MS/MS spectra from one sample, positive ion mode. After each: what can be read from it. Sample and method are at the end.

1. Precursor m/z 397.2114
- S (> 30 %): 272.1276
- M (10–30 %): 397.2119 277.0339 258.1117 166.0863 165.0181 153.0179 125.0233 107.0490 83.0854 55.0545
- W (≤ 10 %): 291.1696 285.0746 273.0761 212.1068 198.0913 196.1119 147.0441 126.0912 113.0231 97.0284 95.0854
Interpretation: Best ion formula, uncertain: C23H29N2O4+. This scan alone may not settle the call. tR 5.3 min.
Assigned peaks: 397.2119 C23H29N2O4+ (precursor); 291.1696 C16H23N2O3+; 272.1276 C16H18NO3+; 258.1117 C15H16NO3+; 212.1068 C14H14NO+; 198.0913 C13H12NO+; 196.1119 C14H14N+; 166.0863 C9H12NO2+; 165.0181 C8H5O4+; 153.0179 C7H5O4+; 147.0441 C9H7O2+; 126.0912 C7H12NO+; 125.0233 C6H5O3+; 113.0231 C5H5O3+; 107.0490 C7H7O+; 97.0284 C5H5O2+; 95.0854 C7H11+; 83.0854 C6H11+; 55.0545 C4H7+

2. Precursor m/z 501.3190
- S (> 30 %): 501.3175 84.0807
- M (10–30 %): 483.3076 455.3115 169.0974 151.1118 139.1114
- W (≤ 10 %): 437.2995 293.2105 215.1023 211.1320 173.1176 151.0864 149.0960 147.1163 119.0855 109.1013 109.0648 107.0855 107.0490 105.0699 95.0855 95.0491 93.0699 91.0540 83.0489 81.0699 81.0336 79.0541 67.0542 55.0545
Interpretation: Ranked ion formulas (unconfirmed): C25H45N2O8+ (score 0.52, explains 100%); C26H41N6O4+ (score 0.09, explains 100%). The first would be C25H44N2O8 as [M+H]+. Assuming C25H45N2O8+: main product ions: 483.3076 C25H43N2O7+, 455.3115 C24H43N2O6+, 437.2995 C24H41N2O5+, 293.2105 C18H29O3+, 215.1023 C9H15N2O4+, 211.1320 C12H19O3+, 173.1176 C9H17O3+, 169.0974 C8H13N2O2+, 151.1118 C10H15O+, 151.0864 C8H11N2O+, 149.0960 C10H13O+, 147.1163 C11H15+, 139.1114 C9H15O+, 119.0855 C9H11+, 109.1013 C8H13+, 109.0648 C7H9O+, 107.0855 C8H11+, 107.0490 C7H7O+, 105.0699 C8H9+, 95.0855 C7H11+, 95.0491 C6H7O+, 93.0699 C7H9+, 91.0540 C7H7+, 84.0807 C5H10N+, 83.0489 C5H7O+, 81.0699 C6H9+, 81.0336 C5H5O+, 79.0541 C6H7+, 67.0542 C5H7+, 55.0545 C4H7+. Mass differences fit H2O to 483.3076, CH2O2 to 455.3115. tR 5.3 min.

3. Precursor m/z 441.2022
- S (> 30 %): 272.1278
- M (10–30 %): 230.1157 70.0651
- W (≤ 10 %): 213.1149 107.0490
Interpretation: Likely Diferuloyl putrescine, COc1cc(C=CC(=O)NCCCCNC(=O)C=Cc2ccc(O)c(OC)c2)ccc1O (C24H28N2O6, [M+H]+). Class: Cinnamic acids and derivatives. This scan alone may not settle the call. tR 5.2 min.
Possible structures for C24H28N2O6 [M+H]+ (probability): Diferuloyl putrescine, COc1cc(C=CC(=O)NCCCCNC(=O)C=Cc2ccc(O)c(OC)c2)ccc1O 0.78; something else 0.22
Assigned peaks: 272.1278 C16H18NO3+; 107.0490 C7H7O+; 70.0651 C4H8N+

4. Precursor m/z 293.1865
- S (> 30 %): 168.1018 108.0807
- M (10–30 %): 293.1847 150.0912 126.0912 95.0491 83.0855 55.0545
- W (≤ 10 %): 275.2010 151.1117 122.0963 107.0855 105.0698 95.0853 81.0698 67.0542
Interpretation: The ion is C16H25N2O3+. This scan alone may not settle the call. tR 5.3 min.
Assigned peaks: 293.1847 C16H25N2O3+ (precursor); 168.1018 C9H14NO2+; 151.1117 C10H15O+; 150.0912 C9H12NO+; 126.0912 C7H12NO+; 122.0963 C8H12N+; 108.0807 C7H10N+; 107.0855 C8H11+; 105.0698 C8H9+; 95.0853 C7H11+; 95.0491 C6H7O+; 83.0855 C6H11+; 81.0698 C6H9+; 67.0542 C5H7+; 55.0545 C4H7+

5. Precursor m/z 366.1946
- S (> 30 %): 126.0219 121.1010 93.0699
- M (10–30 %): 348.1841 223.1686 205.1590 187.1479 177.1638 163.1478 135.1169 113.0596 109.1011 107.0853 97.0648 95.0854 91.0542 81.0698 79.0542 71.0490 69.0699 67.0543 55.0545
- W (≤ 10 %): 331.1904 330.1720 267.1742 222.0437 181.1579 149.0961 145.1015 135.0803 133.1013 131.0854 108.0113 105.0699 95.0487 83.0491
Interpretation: Best ion formula, uncertain: C16H32NO6S+. tR 5.3 min.
Assigned peaks: 348.1841 C16H30NO5S+; 330.1720 C16H28NO4S+; 223.1686 C14H23O2+; 222.0437 C7H12NO5S+; 205.1590 C14H21O+; 187.1479 C14H19+; 181.1579 C12H21O+; 177.1638 C13H21+; 163.1478 C12H19+; 149.0961 C10H13O+; 145.1015 C11H13+; 135.1169 C10H15+; 135.0803 C9H11O+; 133.1013 C10H13+; 131.0854 C10H11+; 126.0219 C2H8NO3S+; 121.1010 C9H13+; 113.0596 C6H9O2+; 109.1011 C8H13+; 108.0113 C2H6NO2S+; 107.0853 C8H11+; 105.0699 C8H9+; 97.0648 C6H9O+; 95.0854 C7H11+; 95.0487 C6H7O+; 93.0699 C7H9+; 91.0542 C7H7+; 83.0491 C5H7O+; 81.0698 C6H9+; 79.0542 C6H7+; 71.0490 C4H7O+; 69.0699 C5H9+; 67.0543 C5H7+; 55.0545 C4H7+

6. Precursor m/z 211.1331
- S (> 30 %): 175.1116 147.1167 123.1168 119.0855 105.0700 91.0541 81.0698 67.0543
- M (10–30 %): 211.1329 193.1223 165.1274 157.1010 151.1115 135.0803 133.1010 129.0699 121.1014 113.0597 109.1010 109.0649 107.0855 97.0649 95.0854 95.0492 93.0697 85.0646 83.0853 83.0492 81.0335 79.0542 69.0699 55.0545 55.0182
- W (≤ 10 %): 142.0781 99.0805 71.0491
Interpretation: Tentatively the lipid FA 12:2;O2 (C12H20O4, [M+H-H2O]+). tR 5.3 min.
Assigned peaks: 211.1329 C12H19O3+ (precursor); 193.1223 C12H17O2+; 175.1116 C12H15O+; 165.1274 C11H17O+; 157.1010 C12H13+; 151.1115 C10H15O+; 147.1167 C11H15+; 135.0803 C9H11O+; 133.1010 C10H13+; 129.0699 C10H9+; 123.1168 C9H15+; 121.1014 C9H13+; 119.0855 C9H11+; 113.0597 C6H9O2+; 109.1010 C8H13+; 109.0649 C7H9O+; 107.0855 C8H11+; 105.0700 C8H9+; 99.0805 C6H11O+; 97.0649 C6H9O+; 95.0854 C7H11+; 95.0492 C6H7O+; 93.0697 C7H9+; 91.0541 C7H7+; 85.0646 C5H9O+; 83.0853 C6H11+; 83.0492 C5H7O+; 81.0698 C6H9+; 81.0335 C5H5O+; 79.0542 C6H7+; 71.0491 C4H7O+; 69.0699 C5H9+; 67.0543 C5H7+; 55.0545 C4H7+; 55.0182 C3H3O+

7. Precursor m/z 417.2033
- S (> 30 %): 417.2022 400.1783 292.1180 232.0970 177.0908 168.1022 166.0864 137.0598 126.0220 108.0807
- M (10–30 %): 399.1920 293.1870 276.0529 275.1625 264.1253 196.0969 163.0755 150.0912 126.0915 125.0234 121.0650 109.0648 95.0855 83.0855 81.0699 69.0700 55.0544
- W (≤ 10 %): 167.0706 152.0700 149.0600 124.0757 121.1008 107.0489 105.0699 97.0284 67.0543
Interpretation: Ranked ion formulas (unconfirmed): C17H34N2NaO6S+ (score 0.26, explains 91%). Mass differences fit H2O to 399.1920. Fragments with one fitting formula: 168.1022 C9H14NO2+, 167.0706 C9H11O3+, 150.0912 C9H12NO+, 126.0915 C7H12NO+, 125.0234 C6H5O3+, 124.0757 C7H10NO+, 121.1008 C9H13+, 121.0650 C8H9O+, 109.0648 C7H9O+, 108.0807 C7H10N+, 107.0489 C7H7O+, 105.0699 C8H9+, 97.0284 C5H5O2+, 95.0855 C7H11+, 83.0855 C6H11+, 81.0699 C6H9+, 69.0700 C5H9+, 67.0543 C5H7+, 55.0544 C4H7+. tR 5.1 min.

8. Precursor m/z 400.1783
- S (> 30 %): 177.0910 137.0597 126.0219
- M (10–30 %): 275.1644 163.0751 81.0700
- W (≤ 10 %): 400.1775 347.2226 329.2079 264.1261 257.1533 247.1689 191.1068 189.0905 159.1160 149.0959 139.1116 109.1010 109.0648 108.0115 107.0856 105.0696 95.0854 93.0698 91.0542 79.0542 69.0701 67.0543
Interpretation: Ion C19H30NO6S+, likely [M+H]+ of C19H29NO6S; structure open. tR 5.2 min.
Possible structures for C19H29NO6S [M+H]+ (probability): Cc1cc(O)cc2c1OC(C)(CCCC(C)C(=O)NCCS(=O)(=O)O)CC2 (in silico) 0.17; something else 0.83
Assigned peaks: 400.1775 C19H30NO6S+ (precursor); 275.1644 C17H23O3+; 264.1261 C11H22NO4S+; 257.1533 C17H21O2+; 247.1689 C16H23O2+; 191.1068 C12H15O2+; 189.0905 C12H13O2+; 177.0910 C11H13O2+; 163.0751 C10H11O2+; 159.1160 C12H15+; 149.0959 C10H13O+; 139.1116 C9H15O+; 137.0597 C8H9O2+; 126.0219 C2H8NO3S+; 109.1010 C8H13+; 109.0648 C7H9O+; 108.0115 C2H6NO2S+; 107.0856 C8H11+; 105.0696 C8H9+; 95.0854 C7H11+; 93.0698 C7H9+; 91.0542 C7H7+; 81.0700 C6H9+; 79.0542 C6H7+; 69.0701 C5H9+; 67.0543 C5H7+

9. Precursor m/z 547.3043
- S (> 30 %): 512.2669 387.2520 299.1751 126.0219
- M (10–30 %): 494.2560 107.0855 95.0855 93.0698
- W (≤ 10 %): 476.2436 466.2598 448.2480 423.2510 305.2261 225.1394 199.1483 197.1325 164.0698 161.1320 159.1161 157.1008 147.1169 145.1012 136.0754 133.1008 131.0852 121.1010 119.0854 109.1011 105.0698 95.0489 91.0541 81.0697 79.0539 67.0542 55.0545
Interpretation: Best ion formula, uncertain: C26H47N2O8S+. Another ion of the same compound would help confirm this. tR 5.3 min.
Assigned peaks: 512.2669 C26H42NO7S+; 494.2560 C26H40NO6S+; 423.2510 C19H39N2O6S+; 387.2520 C24H35O4+; 299.1751 C18H23N2O2+; 225.1394 C15H17N2+; 199.1483 C15H19+; 197.1325 C15H17+; 164.0698 C9H10NO2+; 161.1320 C12H17+; 159.1161 C12H15+; 157.1008 C12H13+; 147.1169 C11H15+; 145.1012 C11H13+; 136.0754 C8H10NO+; 133.1008 C10H13+; 131.0852 C10H11+; 126.0219 C2H8NO3S+; 121.1010 C9H13+; 119.0854 C9H11+; 109.1011 C8H13+; 107.0855 C8H11+; 105.0698 C8H9+; 95.0855 C7H11+; 95.0489 C6H7O+; 93.0698 C7H9+; 91.0541 C7H7+; 81.0697 C6H9+; 79.0539 C6H7+; 67.0542 C5H7+; 55.0545 C4H7+

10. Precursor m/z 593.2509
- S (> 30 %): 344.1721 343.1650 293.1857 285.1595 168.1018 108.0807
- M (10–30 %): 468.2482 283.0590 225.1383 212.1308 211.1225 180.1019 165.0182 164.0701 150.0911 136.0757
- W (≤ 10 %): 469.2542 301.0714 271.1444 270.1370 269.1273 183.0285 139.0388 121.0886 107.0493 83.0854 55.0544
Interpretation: Fragments with one fitting formula: 150.0911 C9H12NO+, 139.0388 C7H7O3+, 136.0757 C8H10NO+, 108.0807 C7H10N+, 107.0493 C7H7O+, 83.0854 C6H11+, 55.0544 C4H7+. tR 5.3 min.

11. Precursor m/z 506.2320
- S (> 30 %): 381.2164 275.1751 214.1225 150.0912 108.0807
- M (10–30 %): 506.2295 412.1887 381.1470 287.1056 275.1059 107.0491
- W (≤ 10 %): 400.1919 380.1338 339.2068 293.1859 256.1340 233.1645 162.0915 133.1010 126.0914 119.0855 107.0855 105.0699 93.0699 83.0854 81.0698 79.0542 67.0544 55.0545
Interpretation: Fragments with one fitting formula: 150.0912 C9H12NO+, 133.1010 C10H13+, 126.0914 C7H12NO+, 119.0855 C9H11+, 108.0807 C7H10N+, 107.0855 C8H11+, 107.0491 C7H7O+, 83.0854 C6H11+, 81.0698 C6H9+, 79.0542 C6H7+, 55.0545 C4H7+. tR 5.1 min.

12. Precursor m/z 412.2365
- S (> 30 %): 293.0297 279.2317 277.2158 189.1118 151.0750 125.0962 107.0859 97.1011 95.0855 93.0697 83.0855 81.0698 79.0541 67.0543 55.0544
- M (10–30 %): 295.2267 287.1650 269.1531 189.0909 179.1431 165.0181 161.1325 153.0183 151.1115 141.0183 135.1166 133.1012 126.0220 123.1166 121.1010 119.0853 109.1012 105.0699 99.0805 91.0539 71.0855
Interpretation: Ion C18H38NO7S+, likely [M+NH4]+ of C18H34O7S; structure open. tR 5.1 min.
Assigned peaks: 189.1118 C9H17O4+; 189.0909 C12H13O2+; 179.1431 C12H19O+; 165.0181 C8H5O4+; 161.1325 C12H17+; 153.0183 C7H5O4+; 151.1115 C10H15O+; 151.0750 C9H11O2+; 141.0183 C6H5O4+; 135.1166 C10H15+; 133.1012 C10H13+; 125.0962 C8H13O+; 123.1166 C9H15+; 121.1010 C9H13+; 119.0853 C9H11+; 109.1012 C8H13+; 107.0859 C8H11+; 105.0699 C8H9+; 99.0805 C6H11O+; 97.1011 C7H13+; 95.0855 C7H11+; 93.0697 C7H9+; 91.0539 C7H7+; 83.0855 C6H11+; 81.0698 C6H9+; 79.0541 C6H7+; 71.0855 C5H11+; 67.0543 C5H7+; 55.0544 C4H7+

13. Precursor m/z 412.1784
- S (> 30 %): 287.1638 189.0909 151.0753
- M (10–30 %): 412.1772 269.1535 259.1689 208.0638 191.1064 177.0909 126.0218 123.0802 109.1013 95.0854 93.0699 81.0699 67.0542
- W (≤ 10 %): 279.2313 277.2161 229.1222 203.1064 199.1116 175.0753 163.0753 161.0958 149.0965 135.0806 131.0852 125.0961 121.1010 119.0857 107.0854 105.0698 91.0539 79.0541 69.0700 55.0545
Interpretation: Ranked ion formulas (unconfirmed): C20H30NO6S+ (score 0.70, explains 97%); C23H27ClN3O2+ (score 0.15, explains 97%); C22H27N3O3P+ (score 0.14, explains 97%). Assuming C20H30NO6S+: assigned ions: 287.1638 C18H23O3+, 277.2161 C18H29O2+, 269.1535 C18H21O2+, 259.1689 C17H23O2+, 229.1222 C15H17O2+, 208.0638 C7H14NO4S+, 203.1064 C13H15O2+, 199.1116 C14H15O+, 191.1064 C12H15O2+, 189.0909 C12H13O2+, 177.0909 C11H13O2+, 175.0753 C11H11O2+, 163.0753 C10H11O2+, 161.0958 C11H13O+, 151.0753 C9H11O2+, 149.0965 C10H13O+, 135.0806 C9H11O+, 131.0852 C10H11+, 126.0218 C2H8NO3S+, 125.0961 C8H13O+, 123.0802 C8H11O+, 121.1010 C9H13+, 119.0857 C9H11+, 109.1013 C8H13+, 107.0854 C8H11+, 105.0698 C8H9+, 95.0854 C7H11+, 93.0699 C7H9+, 91.0539 C7H7+, 81.0699 C6H9+, 79.0541 C6H7+, 69.0700 C5H9+, 67.0542 C5H7+, 55.0545 C4H7+. tR 5.4 min.

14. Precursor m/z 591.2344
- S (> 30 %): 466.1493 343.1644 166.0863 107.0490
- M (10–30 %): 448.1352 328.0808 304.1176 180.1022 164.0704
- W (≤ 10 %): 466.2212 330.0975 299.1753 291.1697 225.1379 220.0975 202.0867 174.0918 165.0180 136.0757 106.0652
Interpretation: Ranked ion formulas (unconfirmed): C32H35N2O9+ (score 0.23, explains 95%). Fragments with one fitting formula: 136.0757 C8H10NO+, 107.0490 C7H7O+. tR 5.2 min.

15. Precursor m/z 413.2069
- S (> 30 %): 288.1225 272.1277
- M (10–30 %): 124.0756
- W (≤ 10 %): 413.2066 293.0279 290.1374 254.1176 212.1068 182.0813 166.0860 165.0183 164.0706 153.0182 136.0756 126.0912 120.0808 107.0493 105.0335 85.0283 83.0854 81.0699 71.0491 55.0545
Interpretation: Best ion formula, uncertain: C23H29N2O5+. tR 5.0 min.
Assigned peaks: 413.2066 C23H29N2O5+ (precursor); 290.1374 C16H20NO4+; 288.1225 C16H18NO4+; 272.1277 C16H18NO3+; 254.1176 C16H16NO2+; 212.1068 C14H14NO+; 182.0813 C9H12NO3+; 166.0860 C9H12NO2+; 165.0183 C8H5O4+; 164.0706 C9H10NO2+; 153.0182 C7H5O4+; 136.0756 C8H10NO+; 126.0912 C7H12NO+; 124.0756 C7H10NO+; 120.0808 C8H10N+; 107.0493 C7H7O+; 105.0335 C7H5O+; 85.0283 C4H5O2+; 83.0854 C6H11+; 81.0699 C6H9+; 71.0491 C4H7O+; 55.0545 C4H7+

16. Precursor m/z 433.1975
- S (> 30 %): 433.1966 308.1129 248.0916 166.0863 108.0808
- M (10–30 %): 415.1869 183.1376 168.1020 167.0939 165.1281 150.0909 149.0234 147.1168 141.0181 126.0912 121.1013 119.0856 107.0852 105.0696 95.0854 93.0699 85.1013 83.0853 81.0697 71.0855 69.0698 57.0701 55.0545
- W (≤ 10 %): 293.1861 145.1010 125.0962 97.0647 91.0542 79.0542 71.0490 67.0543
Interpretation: The ion is C22H29N2O7+. This scan alone may not settle the call. tR 5.1 min.
Assigned peaks: 433.1966 C22H29N2O7+ (precursor); 415.1869 C22H27N2O6+; 308.1129 C15H18NO6+; 293.1861 C16H25N2O3+; 248.0916 C13H14NO4+; 183.1376 C11H19O2+; 168.1020 C9H14NO2+; 167.0939 C9H13NO2+•; 166.0863 C9H12NO2+; 165.1281 C11H17O+; 150.0909 C9H12NO+; 149.0234 C8H5O3+; 147.1168 C11H15+; 145.1010 C11H13+; 141.0181 C6H5O4+; 126.0912 C7H12NO+; 125.0962 C8H13O+; 121.1013 C9H13+; 119.0856 C9H11+; 108.0808 C7H10N+; 107.0852 C8H11+; 105.0696 C8H9+; 97.0647 C6H9O+; 95.0854 C7H11+; 93.0699 C7H9+; 91.0542 C7H7+; 85.1013 C6H13+; 83.0853 C6H11+; 81.0697 C6H9+; 79.0542 C6H7+; 71.0855 C5H11+; 71.0490 C4H7O+; 69.0698 C5H9+; 67.0543 C5H7+; 57.0701 C4H9+; 55.0545 C4H7+

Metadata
Sample origin: Mus musculus
MS platform: Q Exactive
Project: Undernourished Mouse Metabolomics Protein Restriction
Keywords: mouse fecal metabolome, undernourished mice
